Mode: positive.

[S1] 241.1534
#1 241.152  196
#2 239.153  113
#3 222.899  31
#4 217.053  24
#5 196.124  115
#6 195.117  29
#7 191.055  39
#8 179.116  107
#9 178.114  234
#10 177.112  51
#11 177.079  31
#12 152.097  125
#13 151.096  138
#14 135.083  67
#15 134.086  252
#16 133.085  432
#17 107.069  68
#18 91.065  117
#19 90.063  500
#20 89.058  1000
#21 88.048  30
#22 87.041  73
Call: Tentative composition C12H21N2O3+. A better scan would help confirm this. Observed at 2.1 min.

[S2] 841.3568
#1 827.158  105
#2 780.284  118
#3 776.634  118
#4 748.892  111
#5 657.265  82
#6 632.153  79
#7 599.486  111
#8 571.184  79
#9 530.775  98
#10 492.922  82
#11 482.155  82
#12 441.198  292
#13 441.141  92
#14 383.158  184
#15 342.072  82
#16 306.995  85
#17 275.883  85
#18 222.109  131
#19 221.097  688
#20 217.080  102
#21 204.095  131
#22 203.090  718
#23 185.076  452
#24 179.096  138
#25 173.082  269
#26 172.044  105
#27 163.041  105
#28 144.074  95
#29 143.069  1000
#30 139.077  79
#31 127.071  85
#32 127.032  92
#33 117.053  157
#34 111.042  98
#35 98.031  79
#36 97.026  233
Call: Tentative composition C33H61O24+. A better scan would help confirm this. Observed at 2.1 min.

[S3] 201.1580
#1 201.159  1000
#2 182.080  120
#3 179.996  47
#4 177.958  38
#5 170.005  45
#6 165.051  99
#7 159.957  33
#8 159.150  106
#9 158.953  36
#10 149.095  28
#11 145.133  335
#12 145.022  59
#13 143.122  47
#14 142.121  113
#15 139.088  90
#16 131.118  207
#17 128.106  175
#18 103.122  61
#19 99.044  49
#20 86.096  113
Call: C10H21N2O2+; most likely C10H20N2O2 as [M+H]+. No structure assigned. Confidence 0.71. Observed at 2.2 min.
Ranked candidates for C10H20N2O2 [M+H]+: 0.11 CCC(=O)NCCCCCNC(C)=O (in silico) | 0.89 other
Peaks: 86.096: C5H12N+ | 99.044: C5H7O2+ | 103.122: C5H15N2+ (loss of C5H6O2) | 128.106: C7H14NO+ (loss of C3H7NO) | 131.118: C6H15N2O+ (loss of C4H6O) | 142.121: C8H16NO+ (loss of C2H5NO) | 145.133: C7H17N2O+ (loss of C3H4O) | 201.159: precursor

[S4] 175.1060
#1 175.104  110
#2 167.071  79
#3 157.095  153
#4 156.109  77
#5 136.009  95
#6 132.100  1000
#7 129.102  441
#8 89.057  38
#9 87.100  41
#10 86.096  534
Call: C7H15N2O3+; most likely C7H14N2O3 as [M+H]+. No structure assigned. Likely class: Carboxylic acids and derivatives. A better scan would help confirm this. Confidence 0.87. Observed at 2.3 min.
Ranked candidates for C7H14N2O3 [M+H]+: 0.32 2-(carbamoylamino)-3-methylpentanoic acid, CCC(C)C(NC(N)=O)C(=O)O | 0.03 CC(C)CC(NC(N)=O)C(=O)O | 0.65 other
Peaks: 86.096: C5H12N+ (loss of C2H3NO3) | 129.102: C6H13N2O+ (loss of CH2O2) | 132.100: C6H14NO2+ (loss of HNCO) | 157.095: C7H13N2O2+ (loss of H2O)

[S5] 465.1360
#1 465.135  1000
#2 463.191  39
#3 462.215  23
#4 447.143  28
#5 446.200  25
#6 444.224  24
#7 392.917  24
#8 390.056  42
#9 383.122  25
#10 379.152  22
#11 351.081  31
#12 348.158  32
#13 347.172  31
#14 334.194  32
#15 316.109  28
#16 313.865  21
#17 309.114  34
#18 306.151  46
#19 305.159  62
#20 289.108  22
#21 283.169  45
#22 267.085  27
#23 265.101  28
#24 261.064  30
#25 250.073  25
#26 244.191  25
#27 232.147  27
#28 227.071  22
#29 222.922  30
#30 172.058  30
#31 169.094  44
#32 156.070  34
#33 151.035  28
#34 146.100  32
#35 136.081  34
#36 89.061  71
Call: Tentative composition C20H26NaO11+. A better scan would help confirm this. Observed at 2.3 min.

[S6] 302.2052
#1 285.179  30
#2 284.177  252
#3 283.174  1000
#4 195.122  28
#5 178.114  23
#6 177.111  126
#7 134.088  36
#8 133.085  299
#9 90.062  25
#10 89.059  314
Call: Reads as magnesium adduct ion (MgC16H31O2Na+). Confidence 0.53. Observed at 2.3 min.

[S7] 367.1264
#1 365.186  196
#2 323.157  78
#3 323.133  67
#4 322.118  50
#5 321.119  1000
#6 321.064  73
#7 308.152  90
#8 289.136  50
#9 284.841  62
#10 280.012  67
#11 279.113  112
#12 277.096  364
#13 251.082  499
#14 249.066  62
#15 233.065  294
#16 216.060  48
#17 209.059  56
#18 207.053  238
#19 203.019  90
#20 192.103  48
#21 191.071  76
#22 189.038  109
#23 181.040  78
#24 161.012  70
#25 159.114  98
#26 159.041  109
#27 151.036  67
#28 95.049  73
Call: Tentative composition C20H19N2O5+. A better scan would help confirm this. Confidence 0.82. Observed at 2.3 min.
Peaks: 95.049: C6H7O+ | 207.053: C13H7N2O+ | 233.065: C12H11NO4+• | 249.066: C15H9N2O2+ | 277.096: C17H13N2O2+ (loss of C3H6O3) | 321.119: C19H17N2O3+ (loss of CH2O2)

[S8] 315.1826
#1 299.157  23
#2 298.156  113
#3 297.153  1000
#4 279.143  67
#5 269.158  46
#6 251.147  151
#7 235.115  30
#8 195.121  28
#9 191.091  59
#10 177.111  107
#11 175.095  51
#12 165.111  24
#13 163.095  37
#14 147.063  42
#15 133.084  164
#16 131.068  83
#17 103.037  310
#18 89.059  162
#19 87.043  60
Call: Reads as magnesium adduct ion (MgC15H31O3S+). Confidence 0.50. Observed at 2.3 min.

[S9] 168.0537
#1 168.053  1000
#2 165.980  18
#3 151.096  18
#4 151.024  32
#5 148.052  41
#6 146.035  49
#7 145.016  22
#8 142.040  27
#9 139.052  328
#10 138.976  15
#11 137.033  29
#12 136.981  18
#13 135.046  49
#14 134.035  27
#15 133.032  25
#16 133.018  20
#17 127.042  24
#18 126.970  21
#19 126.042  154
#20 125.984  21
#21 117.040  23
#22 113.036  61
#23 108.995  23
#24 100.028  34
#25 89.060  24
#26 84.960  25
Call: Precursor loses C2H2O to 126.042. Low-mass fragments fit 89.060 C4H9O2+. Observed at 2.3 min.

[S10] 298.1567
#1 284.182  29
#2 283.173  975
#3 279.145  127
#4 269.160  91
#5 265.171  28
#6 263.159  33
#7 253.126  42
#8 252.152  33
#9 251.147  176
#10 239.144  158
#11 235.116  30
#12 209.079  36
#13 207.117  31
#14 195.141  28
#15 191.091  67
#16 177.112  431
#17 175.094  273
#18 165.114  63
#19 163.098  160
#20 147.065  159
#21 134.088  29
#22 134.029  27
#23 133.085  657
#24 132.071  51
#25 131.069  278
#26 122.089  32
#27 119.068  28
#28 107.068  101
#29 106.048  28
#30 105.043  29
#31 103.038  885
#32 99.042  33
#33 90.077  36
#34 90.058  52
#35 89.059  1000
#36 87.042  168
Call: Low-mass fragments fit 107.068 C4H11O3+, 89.059 C4H9O2+, 87.042 C4H7O2+. Commonly read as 89.059 (polyethylene glycol unit), though other structures fit. Observed at 2.4 min.

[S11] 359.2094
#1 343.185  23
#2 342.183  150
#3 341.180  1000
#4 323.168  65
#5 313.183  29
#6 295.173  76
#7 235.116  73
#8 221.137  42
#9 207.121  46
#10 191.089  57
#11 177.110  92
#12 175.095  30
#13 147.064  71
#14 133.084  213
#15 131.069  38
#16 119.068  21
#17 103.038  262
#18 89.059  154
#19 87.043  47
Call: Reads as magnesium adduct ion (MgC17H35O4S+). Confidence 0.81. Observed at 2.5 min.

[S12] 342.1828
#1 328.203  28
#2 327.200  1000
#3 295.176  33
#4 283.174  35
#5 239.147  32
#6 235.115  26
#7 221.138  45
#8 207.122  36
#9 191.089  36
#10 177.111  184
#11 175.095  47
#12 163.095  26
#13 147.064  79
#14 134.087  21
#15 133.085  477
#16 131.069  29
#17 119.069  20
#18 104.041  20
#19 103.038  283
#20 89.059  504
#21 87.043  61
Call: Reads as magnesium adduct ion (MgC18H28N3S+). Confidence 0.64. Observed at 2.5 min.

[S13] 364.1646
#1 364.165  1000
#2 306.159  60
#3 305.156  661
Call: Tentative composition C21H22N3O3+. A better scan would help confirm this. Observed at 2.5 min.

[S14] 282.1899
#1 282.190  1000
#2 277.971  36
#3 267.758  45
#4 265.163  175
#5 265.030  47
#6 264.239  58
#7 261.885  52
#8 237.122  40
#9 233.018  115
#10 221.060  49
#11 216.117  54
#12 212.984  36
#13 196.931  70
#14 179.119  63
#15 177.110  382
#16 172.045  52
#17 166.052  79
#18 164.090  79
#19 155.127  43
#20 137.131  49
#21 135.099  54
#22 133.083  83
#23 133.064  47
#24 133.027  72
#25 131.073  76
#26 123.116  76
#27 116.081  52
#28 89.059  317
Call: Tentative composition C12H28NO6+. Confidence 0.66. Observed at 2.5 min.
Ranked candidates for C12H24O6 [M+NH4]+: 0.30 18-Crown-6, C1COCCOCCOCCOCCOCCO1 | 0.70 other
Peaks: 89.059: C4H9O2+ | 123.116: C9H15+ | 133.064: C9H9O+ | 135.099: C6H15O3+ | 137.131: C10H17+ | 164.090: C6H14NO4+ | 177.110: C8H17O4+ | 265.163: C12H25O6+ (loss of NH3) | 282.190: precursor

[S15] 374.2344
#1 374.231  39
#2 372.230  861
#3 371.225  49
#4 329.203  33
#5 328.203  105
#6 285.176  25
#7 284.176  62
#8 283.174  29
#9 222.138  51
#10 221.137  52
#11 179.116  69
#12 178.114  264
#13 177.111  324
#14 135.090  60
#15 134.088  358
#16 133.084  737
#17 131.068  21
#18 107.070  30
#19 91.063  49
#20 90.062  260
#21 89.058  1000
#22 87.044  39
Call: Tentative composition C15H36NO9+. A better scan would help confirm this. Confidence 0.63. Observed at 2.6 min.
Peaks: 89.058: C4H9O2+ | 133.084: C6H13O3+ | 177.111: C8H17O4+ | 374.231: precursor

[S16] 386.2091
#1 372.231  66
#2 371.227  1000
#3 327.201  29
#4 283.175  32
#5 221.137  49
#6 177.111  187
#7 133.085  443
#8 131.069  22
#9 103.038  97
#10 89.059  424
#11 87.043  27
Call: Reads as magnesium adduct ion (MgC13H34N2O9+). A better scan would help confirm this. Confidence 0.73. Observed at 2.6 min.

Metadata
Source: Homo sapiens
Mass spectrometer: maXis impact HD
Preparation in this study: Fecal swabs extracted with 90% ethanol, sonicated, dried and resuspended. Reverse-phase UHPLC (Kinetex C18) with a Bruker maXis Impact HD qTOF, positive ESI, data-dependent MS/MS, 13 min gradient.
Extract: 90% ethanol-water
Method: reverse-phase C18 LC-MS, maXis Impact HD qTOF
Material: stool (fecal swab)
Study: American Gut Phase 1 - Metabolomics
